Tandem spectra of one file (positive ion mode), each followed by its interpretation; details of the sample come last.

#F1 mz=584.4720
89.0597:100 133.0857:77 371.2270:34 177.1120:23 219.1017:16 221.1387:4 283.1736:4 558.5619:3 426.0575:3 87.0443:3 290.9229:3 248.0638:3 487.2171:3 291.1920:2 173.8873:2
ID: Tentatively CCCCCCCCCCCCCCOCCOCCOCCOCCOCCOCCOCCOCCO or a related isomer (C30H62O9, [M+NH4]+). Confidence 0.59. Retention time: 379 s.
Possible structures for C30H62O9 [M+NH4]+ (probability): CCCCCCCCCCCCCCOCCOCCOCCOCCOCCOCCOCCOCCO 0.59; not listed 0.41
Annotated peaks: 89.0597: C4H9O2+; 133.0857: C6H13O3+; 177.1120: C8H17O4+; 219.1017: C13H15O3+; 221.1387: C10H21O5+; 371.2270: C16H35O9+

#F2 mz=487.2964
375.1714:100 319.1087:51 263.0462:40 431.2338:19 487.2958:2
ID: [M+H]+ of C29H43O4P; best candidate, uncertain: CC(C)(C)c1cc2c(c(C(C)(C)C)c1)OP(=O)(O)Oc1c(cc(C(C)(C)C)cc1C(C)(C)C)C2. Confidence 0.54. Retention time: 367 s.
Possible structures for C29H43O4P [M+H]+ (probability): CC(C)(C)c1cc2c(c(C(C)(C)C)c1)OP(=O)(O)Oc1c(cc(C(C)(C)C)cc1C(C)(C)C)C2 0.54; CC(C)(C)c1ccc2c(C(C)(C)C)c1Cc1c(C(C)(C)C)ccc(c1C(C)(C)C)OP(=O)(O)O2 0.04; COP1(=O)Oc2c(cc(C(C)(C)C)cc2C(C)(C)C)-c2cc(C(C)(C)C)cc(C(C)(C)C)c2O1 0.04; CC(C)(C)c1cc2c(c(C(C)(C)C)c1)Cc1c(cc(C(C)(C)C)cc1C(C)(C)C)OP(=O)(O)O2 0.04; not listed 0.34
Annotated peaks: 263.0462: C13H12O4P+; 319.1087: C17H20O4P+; 375.1714: C21H28O4P+; 431.2338: C25H36O4P+; 487.2958: C29H44O4P+ precursor

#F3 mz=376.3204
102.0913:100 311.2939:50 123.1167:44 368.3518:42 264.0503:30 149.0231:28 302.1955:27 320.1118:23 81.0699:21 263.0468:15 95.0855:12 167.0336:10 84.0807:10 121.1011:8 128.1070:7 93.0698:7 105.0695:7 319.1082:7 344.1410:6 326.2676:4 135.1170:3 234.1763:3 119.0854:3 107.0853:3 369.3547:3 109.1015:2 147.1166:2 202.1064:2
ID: Formula candidates: C24H42NO2+ (53% of fragment height). Small ions: 128.1070 C7H14NO+, 123.1167 C9H15+, 121.1011 C9H13+, 105.0695 C8H9+, 102.0913 C5H12NO+, 95.0855 C7H11+, 93.0698 C7H9+, 84.0807 C5H10N+, 81.0699 C6H9+. Retention time: 368 s.

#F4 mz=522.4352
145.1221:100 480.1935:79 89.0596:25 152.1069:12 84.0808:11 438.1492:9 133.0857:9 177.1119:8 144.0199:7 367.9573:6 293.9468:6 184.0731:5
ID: Likely formula C28H56O7 ([M+NH4]+, ion C28H60NO7+). This scan alone may not settle the call. Confidence 0.92. Retention time: 365 s.
Annotated peaks: 145.1221: C8H17O2+; 152.1069: C9H14NO+

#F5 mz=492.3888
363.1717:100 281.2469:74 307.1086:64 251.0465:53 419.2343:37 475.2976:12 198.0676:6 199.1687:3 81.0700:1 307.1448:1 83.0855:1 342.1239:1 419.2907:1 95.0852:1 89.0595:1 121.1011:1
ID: Ion formula probably C26H54NO7+. Some main peaks are unassigned, so the spectrum may be mixed. Retention time: 377 s.

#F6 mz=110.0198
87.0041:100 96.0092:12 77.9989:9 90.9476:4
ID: Likely magnesium adduct ion: MgC2H4N3O+. Confidence 0.92. Retention time: 370 s.

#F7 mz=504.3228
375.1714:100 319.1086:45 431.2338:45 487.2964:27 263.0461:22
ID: [M+NH4]+ of C29H43O4P; best candidate, uncertain: CC(C)(C)c1cc2c(c(C(C)(C)C)c1)OP(=O)(O)Oc1c(cc(C(C)(C)C)cc1C(C)(C)C)C2. Confidence 0.63. Retention time: 377 s.
Possible structures for C29H43O4P [M+NH4]+ (probability): CC(C)(C)c1cc2c(c(C(C)(C)C)c1)OP(=O)(O)Oc1c(cc(C(C)(C)C)cc1C(C)(C)C)C2 0.63; not listed 0.37
Annotated peaks: 263.0461: C13H12O4P+; 319.1086: C17H20O4P+; 375.1714: C21H28O4P+; 431.2338: C25H36O4P+; 487.2964: C29H44O4P+

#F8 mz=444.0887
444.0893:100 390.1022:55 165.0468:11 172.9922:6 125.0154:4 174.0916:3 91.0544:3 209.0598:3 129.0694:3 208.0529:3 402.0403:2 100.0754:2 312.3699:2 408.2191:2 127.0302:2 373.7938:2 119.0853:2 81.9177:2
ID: Ion formula probably C21H25Cl3NO3+. Confidence 0.63. Retention time: 368 s.
Annotated peaks: 91.0544: C7H7+; 100.0754: C5H10NO+; 125.0154: C7H6Cl+; 129.0694: C10H9+; 165.0468: C10H10Cl+; 172.9922: C8H7Cl2+; 174.0916: C11H12NO+; 208.0529: C11H11ClNO+; 209.0598: C14H9O2+; 390.1022: C21H22Cl2NO2+; 444.0893: C21H25Cl3NO3+ precursor

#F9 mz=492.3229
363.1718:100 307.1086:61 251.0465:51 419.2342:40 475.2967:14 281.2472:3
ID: [M+NH4]+ of C28H43O4P; best candidate, uncertain: bis(2,4-ditert-butylphenyl) hydrogen phosphate, CC(C)(C)c1ccc(OP(=O)(O)Oc2ccc(C(C)(C)C)cc2C(C)(C)C)c(C(C)(C)C)c1. Confidence 0.64. Retention time: 380 s.
Possible structures for C28H43O4P [M+NH4]+ (probability): bis(2,4-ditert-butylphenyl) hydrogen phosphate, CC(C)(C)c1ccc(OP(=O)(O)Oc2ccc(C(C)(C)C)cc2C(C)(C)C)c(C(C)(C)C)c1 0.64; bis(2,6-ditert-butylphenyl) hydrogen phosphate, CC(C)(C)c1cccc(C(C)(C)C)c1OP(=O)(O)Oc1c(C(C)(C)C)cccc1C(C)(C)C 0.04; bis(3,5-ditert-butylphenyl) hydrogen phosphate, CC(C)(C)c1cc(OP(=O)(O)Oc2cc(C(C)(C)C)cc(C(C)(C)C)c2)cc(C(C)(C)C)c1 0.03; not listed 0.29
Annotated peaks: 251.0465: C12H12O4P+; 307.1086: C16H20O4P+; 363.1718: C20H28O4P+; 419.2342: C24H36O4P+; 475.2967: C28H44O4P+

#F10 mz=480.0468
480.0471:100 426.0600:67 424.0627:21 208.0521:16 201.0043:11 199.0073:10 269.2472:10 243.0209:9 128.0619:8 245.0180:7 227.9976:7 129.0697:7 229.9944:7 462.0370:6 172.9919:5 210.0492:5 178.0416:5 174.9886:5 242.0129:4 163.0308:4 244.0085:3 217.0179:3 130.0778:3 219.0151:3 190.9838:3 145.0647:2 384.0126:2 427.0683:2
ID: Reads as metal adduct ion. Confidence 0.51. Retention time: 380 s.

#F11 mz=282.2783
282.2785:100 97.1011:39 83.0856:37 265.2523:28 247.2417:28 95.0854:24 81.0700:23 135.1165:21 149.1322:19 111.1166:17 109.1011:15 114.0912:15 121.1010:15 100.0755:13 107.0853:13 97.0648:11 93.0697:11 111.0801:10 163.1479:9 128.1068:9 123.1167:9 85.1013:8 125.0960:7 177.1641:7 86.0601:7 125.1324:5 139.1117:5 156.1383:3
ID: A weak lead: FA 18:1 amide, C18H35NO, [M+H]+. Confidence 0.52. Retention time: 381 s.
Annotated peaks: 81.0700: C6H9+; 83.0856: C6H11+; 85.1013: C6H13+; 86.0601: C4H8NO+; 93.0697: C7H9+; 95.0854: C7H11+; 97.0648: C6H9O+; 97.1011: C7H13+; 100.0755: C5H10NO+; 107.0853: C8H11+; 109.1011: C8H13+; 111.0801: C7H11O+; 111.1166: C8H15+; 114.0912: C6H12NO+; 121.1010: C9H13+; 123.1167: C9H15+; 125.0960: C8H13O+; 125.1324: C9H17+; 128.1068: C7H14NO+; 135.1165: C10H15+; 139.1117: C9H15O+; 149.1322: C11H17+; 156.1383: C9H18NO+; 247.2417: C18H31+; 265.2523: C18H33O+; 282.2785: C18H36NO+ precursor

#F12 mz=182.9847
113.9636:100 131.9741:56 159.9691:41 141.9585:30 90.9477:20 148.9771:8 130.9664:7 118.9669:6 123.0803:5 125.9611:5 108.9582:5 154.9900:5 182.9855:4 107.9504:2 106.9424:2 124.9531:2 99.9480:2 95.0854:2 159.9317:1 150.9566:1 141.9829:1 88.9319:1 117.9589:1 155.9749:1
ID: Reads as inorganic or metal-containing ion. Confidence 0.80. Retention time: 374 s.

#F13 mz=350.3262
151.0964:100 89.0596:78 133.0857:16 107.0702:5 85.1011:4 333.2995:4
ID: Tentatively 2-[2-(2-tridecoxyethoxy)ethoxy]ethanol, CCCCCCCCCCCCCOCCOCCOCCO or a related isomer (C19H40O4, [M+NH4]+). Confidence 0.50. Retention time: 364 s.
Possible structures for C19H40O4 [M+NH4]+ (probability): 2-[2-(2-tridecoxyethoxy)ethoxy]ethanol, CCCCCCCCCCCCCOCCOCCOCCO 0.50; 2-[2-(2-tridecan-2-yloxyethoxy)ethoxy]ethanol, CCCCCCCCCCCC(C)OCCOCCOCCO 0.09; not listed 0.41
Annotated peaks: 107.0702: C4H11O3+; 151.0964: C6H15O4+

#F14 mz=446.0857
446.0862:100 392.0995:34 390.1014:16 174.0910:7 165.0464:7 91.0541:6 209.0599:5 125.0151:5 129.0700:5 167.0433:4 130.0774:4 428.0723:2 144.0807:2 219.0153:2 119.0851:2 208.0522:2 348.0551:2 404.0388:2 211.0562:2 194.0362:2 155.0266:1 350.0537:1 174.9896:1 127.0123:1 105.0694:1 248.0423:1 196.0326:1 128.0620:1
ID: Small ions: 144.0807 C10H10N+, 129.0700 C10H9+, 119.0851 C9H11+, 91.0541 C7H7+. Possible markers: 91.0541 (benzyl or tropylium). Retention time: 367 s.

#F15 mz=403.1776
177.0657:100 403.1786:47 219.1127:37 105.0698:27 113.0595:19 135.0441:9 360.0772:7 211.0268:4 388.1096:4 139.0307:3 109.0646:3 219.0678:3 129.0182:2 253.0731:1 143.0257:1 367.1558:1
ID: Formula candidates: C22H28ClN2O3+ (87% of fragment height). Small ions: 113.0595 C6H9O2+, 105.0698 C8H9+. Retention time: 371 s.

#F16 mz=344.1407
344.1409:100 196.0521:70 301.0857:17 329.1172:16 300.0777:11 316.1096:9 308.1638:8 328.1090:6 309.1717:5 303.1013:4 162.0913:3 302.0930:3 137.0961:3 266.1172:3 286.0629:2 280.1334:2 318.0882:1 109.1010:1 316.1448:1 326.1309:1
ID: Ion formula probably C20H23ClNO2+. This ion alone may not settle the call. Confidence 0.73. Retention time: 370 s.
Annotated peaks: 162.0913: C10H12NO+; 196.0521: C10H11ClNO+; 300.0777: C17H15ClNO2+; 301.0857: C17H16ClNO2+•; 302.0930: C17H17ClNO2+; 308.1638: C20H22NO2+; 316.1096: C18H19ClNO2+; 328.1090: C19H19ClNO2+; 329.1172: C19H20ClNO2+•; 344.1409: C20H23ClNO2+ precursor

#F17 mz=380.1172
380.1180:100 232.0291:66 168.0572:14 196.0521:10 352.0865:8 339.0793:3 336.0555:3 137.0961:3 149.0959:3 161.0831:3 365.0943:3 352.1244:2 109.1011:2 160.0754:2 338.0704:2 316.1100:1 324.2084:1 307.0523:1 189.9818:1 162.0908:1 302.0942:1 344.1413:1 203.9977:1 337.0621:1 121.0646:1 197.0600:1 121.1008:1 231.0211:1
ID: Formula candidates: C20H24Cl2NO2+ (94% of fragment height); C14H22NO11+ (88% of fragment height). If right, neutral C20H23Cl2NO2, [M+H]+. Assuming C20H24Cl2NO2+: assigned ions: 352.0865 C18H20Cl2NO2+, 336.0555 C17H16Cl2NO2+, 232.0291 C10H12Cl2NO+, 196.0521 C10H11ClNO+, 168.0572 C9H11ClN+, 149.0959 C10H13O+, 137.0961 C9H13O+. Mass differences fit C2H4 to 352.0865. Retention time: 382 s.

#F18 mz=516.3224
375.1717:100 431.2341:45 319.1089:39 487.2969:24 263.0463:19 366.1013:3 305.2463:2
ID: Formula candidates: C30H47NO4P+ (95% of fragment height). Retention time: 369 s.

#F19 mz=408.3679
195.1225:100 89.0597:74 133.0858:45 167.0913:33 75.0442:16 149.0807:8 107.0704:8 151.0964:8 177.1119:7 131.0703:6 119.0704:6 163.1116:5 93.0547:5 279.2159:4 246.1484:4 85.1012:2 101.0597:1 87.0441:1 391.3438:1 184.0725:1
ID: Tentatively 2-[2-[2-(2-tetradecoxyethoxy)ethoxy]ethoxy]ethanol, CCCCCCCCCCCCCCOCCOCCOCCOCCO or a related isomer (C22H46O5, [M+NH4]+). This scan alone may not settle the call. Confidence 0.59. Retention time: 384 s.
Possible structures for C22H46O5 [M+NH4]+ (probability): 2-[2-[2-(2-tetradecoxyethoxy)ethoxy]ethoxy]ethanol, CCCCCCCCCCCCCCOCCOCCOCCOCCO 0.59; not listed 0.41
Annotated peaks: 75.0442: C3H7O2+; 93.0547: C3H9O3+; 107.0704: C4H11O3+; 119.0704: C5H11O3+; 131.0703: C6H11O3+; 149.0807: C6H13O4+; 151.0964: C6H15O4+; 163.1116: C11H15O+; 167.0913: C6H15O5+; 195.1225: C8H19O5+

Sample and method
Organism: Homo sapiens
Acquired on: Q Exactive
Preparation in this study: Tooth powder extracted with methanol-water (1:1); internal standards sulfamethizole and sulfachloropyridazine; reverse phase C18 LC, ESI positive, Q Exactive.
Run details: extract: methanol-water (1:1); clinical group: no disease reported; method: C18 reverse phase, ESI positive, Q Exactive; material: tooth powder
Dataset: phase2 1000 teeth
Repository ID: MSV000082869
